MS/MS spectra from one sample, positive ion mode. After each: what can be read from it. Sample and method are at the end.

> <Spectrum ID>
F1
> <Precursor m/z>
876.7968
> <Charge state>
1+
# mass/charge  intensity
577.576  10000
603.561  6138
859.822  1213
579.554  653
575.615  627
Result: The ion is C55H106NO6+. Class: Glycerolipids. A better scan would help confirm this. Estimated probability 0.98. Eluted at 28.3 min.

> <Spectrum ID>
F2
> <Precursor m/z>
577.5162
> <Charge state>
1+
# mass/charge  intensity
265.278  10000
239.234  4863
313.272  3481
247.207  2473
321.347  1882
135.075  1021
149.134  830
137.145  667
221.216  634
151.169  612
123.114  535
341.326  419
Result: Tentative composition C37H69O4+. Eluted at 28.4 min.

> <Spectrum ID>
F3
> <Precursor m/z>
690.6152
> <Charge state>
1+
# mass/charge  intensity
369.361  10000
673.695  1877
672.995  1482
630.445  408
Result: Tentative composition C47H80NO2+. A better scan would help confirm this. Eluted at 28.4 min.

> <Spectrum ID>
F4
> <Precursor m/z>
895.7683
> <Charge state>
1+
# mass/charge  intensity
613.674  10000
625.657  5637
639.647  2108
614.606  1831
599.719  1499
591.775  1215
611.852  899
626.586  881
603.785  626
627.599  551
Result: The ion is C56H104NaO6+. A better scan would help confirm this. Eluted at 28.5 min.

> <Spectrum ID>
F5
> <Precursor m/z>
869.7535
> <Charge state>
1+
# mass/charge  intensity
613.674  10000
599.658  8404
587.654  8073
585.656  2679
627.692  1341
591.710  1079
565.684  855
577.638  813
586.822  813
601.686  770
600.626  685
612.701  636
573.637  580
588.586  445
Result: The ion is C54H102NaO6+. A better scan would help confirm this. Eluted at 28.5 min.

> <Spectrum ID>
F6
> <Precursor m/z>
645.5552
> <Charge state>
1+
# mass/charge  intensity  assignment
277.213  10000  C16H30NaO2+
645.557  5752  C43H74NaO2+ (precursor)
369.351  3655  C27H45+
147.117  1355  C11H15+
161.132  1284  C12H17+
135.117  803  C10H15+
149.132  715  C11H17+
109.101  706  C8H13+
175.148  693  C13H19+
95.085  610  C7H11+
121.101  446  C9H13+
243.210  421  C18H27+
123.117  410  C9H15+
Result: Tentatively the lipid CE 16:1 (C43H74O2, [M+Na]+). Estimated probability 0.61. Eluted at 28.5 min.

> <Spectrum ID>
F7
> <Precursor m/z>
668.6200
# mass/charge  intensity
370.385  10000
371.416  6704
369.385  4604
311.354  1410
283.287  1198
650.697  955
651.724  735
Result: Tentative composition C41H82NO5+. A better scan would help confirm this. Some main peaks are unassigned, so the spectrum may be mixed. Eluted at 28.6 min.

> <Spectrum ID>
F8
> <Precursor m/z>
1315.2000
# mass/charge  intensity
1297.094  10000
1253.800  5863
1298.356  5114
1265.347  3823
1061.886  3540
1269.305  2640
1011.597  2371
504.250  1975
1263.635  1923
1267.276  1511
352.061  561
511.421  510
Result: The ion is C90H156NO4+. This ion alone may not settle the call. Eluted at 28.6 min.

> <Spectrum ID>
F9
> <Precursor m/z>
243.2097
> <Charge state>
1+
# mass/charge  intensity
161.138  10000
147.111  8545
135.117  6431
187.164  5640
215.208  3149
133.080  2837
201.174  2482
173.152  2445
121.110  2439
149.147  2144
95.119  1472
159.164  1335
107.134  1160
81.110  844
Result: The ion is C18H27+. A better scan would help confirm this. Some main peaks are unassigned, so the spectrum may be mixed. Eluted at 28.6 min.

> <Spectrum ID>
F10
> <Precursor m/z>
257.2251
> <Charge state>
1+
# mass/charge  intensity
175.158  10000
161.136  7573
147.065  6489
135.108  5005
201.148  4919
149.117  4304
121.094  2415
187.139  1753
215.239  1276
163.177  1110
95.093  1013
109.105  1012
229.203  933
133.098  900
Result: The ion is C19H29+. A better scan would help confirm this. Some main peaks are unassigned, so the spectrum may be mixed. Eluted at 28.6 min.

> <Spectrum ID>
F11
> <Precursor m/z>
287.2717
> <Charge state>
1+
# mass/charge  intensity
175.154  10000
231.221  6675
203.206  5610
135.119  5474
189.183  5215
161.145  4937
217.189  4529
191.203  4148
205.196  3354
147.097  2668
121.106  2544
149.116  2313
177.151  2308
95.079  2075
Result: The ion is C21H35+. A better scan would help confirm this. Some main peaks are unassigned, so the spectrum may be mixed. Eluted at 28.6 min.

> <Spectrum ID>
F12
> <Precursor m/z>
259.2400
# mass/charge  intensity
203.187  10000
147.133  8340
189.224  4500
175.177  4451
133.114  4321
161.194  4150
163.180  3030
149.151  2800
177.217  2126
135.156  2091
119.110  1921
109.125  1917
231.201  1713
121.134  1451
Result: The ion is C19H31+. A better scan would help confirm this. Some main peaks are unassigned, so the spectrum may be mixed. Eluted at 28.6 min.

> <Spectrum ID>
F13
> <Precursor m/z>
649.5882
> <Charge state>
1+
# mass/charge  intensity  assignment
649.590  10000  C45H77O2+ (precursor)
373.309  1404  C25H41O2+
361.309  1389  C24H41O2+
333.278  1091  C22H37O2+
319.262  1063  C21H35O2+
95.085  927  C7H11+
321.278  828  C21H37O2+
109.101  827  C8H13+
441.372  803  C30H49O2+
387.325  781  C26H43O2+
347.294  739  C23H39O2+
123.117  648  C9H15+
149.132  623  C11H17+
135.117  615  C10H15+
Result: Tentatively the lipid CE 18:2 (C45H76O2, [M+H]+). Estimated probability 0.51. Eluted at 28.6 min.

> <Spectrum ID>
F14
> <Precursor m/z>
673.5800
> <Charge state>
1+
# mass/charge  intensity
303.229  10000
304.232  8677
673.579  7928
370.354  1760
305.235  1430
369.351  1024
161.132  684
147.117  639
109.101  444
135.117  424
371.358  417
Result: Tentative composition C45H76NaO2+. What was isolated is the M+2 isotope of that ion. Eluted at 28.7 min.

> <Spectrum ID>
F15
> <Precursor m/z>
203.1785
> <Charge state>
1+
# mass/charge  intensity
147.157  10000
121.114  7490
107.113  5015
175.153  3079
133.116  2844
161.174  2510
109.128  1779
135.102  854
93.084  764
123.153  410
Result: Tentative composition C15H23+. A better scan would help confirm this. Some main peaks are unassigned, so the spectrum may be mixed. Eluted at 28.7 min.

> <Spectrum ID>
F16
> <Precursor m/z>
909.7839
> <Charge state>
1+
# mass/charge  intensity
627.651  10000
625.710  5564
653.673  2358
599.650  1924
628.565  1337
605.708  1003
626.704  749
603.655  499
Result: The ion is C57H106NaO6+. A better scan would help confirm this. Eluted at 28.8 min.

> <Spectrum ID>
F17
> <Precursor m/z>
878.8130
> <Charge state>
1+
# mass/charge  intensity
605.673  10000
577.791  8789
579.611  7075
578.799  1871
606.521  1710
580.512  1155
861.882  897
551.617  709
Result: Tentative composition C55H108NO6+. Eluted at 28.8 min.

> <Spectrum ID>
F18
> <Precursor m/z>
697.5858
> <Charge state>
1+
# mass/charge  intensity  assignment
329.245  10000  C20H34NaO2+
697.588  7759  C47H78NaO2+ (precursor)
369.351  1231  C27H45+
311.294  779  C20H39O2+
147.117  464  C11H15+
161.132  444  C12H17+
Result: Likely formula C47H78O2 ([M+Na]+, ion C47H78NaO2+). Class: Steroids and steroid derivatives. Estimated probability 0.95. Eluted at 28.8 min.

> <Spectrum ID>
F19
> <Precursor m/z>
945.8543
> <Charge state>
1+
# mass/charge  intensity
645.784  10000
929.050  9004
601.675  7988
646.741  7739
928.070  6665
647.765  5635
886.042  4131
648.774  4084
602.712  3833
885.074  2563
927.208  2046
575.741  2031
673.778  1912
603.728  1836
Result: Tentative composition C59H113N2O6+. This ion alone may not settle the call. Eluted at 28.8 min.

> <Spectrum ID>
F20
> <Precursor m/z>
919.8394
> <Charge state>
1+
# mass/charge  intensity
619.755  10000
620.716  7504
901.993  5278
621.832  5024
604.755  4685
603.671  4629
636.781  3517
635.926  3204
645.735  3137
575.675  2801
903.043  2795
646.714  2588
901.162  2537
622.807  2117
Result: Tentative composition C57H111N2O6+. This ion alone may not settle the call. Eluted at 28.8 min.

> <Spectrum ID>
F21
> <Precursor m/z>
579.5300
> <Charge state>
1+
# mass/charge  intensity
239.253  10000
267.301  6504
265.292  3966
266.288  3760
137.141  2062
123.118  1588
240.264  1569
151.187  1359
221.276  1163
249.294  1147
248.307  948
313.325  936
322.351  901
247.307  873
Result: The ion is C37H71O4+. A better scan would help confirm this. Eluted at 28.9 min.

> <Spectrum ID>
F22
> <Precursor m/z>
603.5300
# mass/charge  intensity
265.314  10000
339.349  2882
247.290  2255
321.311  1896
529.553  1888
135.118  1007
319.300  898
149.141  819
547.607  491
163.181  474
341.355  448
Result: The ion is C39H71O4+. A better scan would help confirm this. Eluted at 28.9 min.

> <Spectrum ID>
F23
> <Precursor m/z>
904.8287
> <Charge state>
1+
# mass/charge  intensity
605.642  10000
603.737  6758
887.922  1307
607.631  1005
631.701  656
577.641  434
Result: Tentative composition C57H110NO6+. A better scan would help confirm this. Eluted at 28.9 min.

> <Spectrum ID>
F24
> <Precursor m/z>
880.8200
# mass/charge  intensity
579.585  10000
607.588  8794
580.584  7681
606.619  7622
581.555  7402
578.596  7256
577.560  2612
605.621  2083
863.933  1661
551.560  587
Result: Tentative composition C55H108NO6+. What was isolated is the M+2 isotope of that ion. Eluted at 28.9 min.

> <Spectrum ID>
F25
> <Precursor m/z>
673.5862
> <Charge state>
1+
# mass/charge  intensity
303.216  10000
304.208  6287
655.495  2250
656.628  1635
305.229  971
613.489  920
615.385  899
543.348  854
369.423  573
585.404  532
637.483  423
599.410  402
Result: Tentative composition C45H78NaO2+. A better scan would help confirm this. Eluted at 29.0 min.

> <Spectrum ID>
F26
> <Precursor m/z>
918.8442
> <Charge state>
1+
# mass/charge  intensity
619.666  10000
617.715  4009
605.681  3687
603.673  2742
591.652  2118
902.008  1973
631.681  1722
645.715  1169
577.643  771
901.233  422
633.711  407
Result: Tentative composition C58H112NO6+. Eluted at 29.1 min.

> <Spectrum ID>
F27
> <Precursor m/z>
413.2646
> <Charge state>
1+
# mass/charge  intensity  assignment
301.215  10000  C20H29O2+
395.328  2116
313.206  1616
353.271  885
355.342  602
394.387  580
171.029  510
325.283  494
189.076  480
Result: Tentative composition C24H38NaO4+. A better scan would help confirm this. Estimated probability 0.70. Eluted at 29.2 min.

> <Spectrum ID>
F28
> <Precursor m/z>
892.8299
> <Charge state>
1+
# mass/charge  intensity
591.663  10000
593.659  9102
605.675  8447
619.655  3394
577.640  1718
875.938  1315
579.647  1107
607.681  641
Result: The ion is C56H110NO6+. A better scan would help confirm this. Eluted at 29.2 min.

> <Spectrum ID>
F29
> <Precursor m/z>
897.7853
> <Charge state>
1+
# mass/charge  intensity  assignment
897.786  10000  C56H106NaO6+ (precursor)
613.515  1046  C38H70NaO4+
591.534  996  C38H71O4+
593.549  889
627.531  828  C39H72NaO4+
605.549  806
615.531  788
619.565  318
641.547  305  C40H74NaO4+
614.520  291
592.538  259
594.554  244
606.553  242
628.536  222
Result: Likely formula C56H106O6 ([M+Na]+, ion C56H106NaO6+). Class: Glycerolipids. Estimated probability 0.82. Eluted at 29.2 min.

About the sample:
MS platform: LTQ Velos ETD
Study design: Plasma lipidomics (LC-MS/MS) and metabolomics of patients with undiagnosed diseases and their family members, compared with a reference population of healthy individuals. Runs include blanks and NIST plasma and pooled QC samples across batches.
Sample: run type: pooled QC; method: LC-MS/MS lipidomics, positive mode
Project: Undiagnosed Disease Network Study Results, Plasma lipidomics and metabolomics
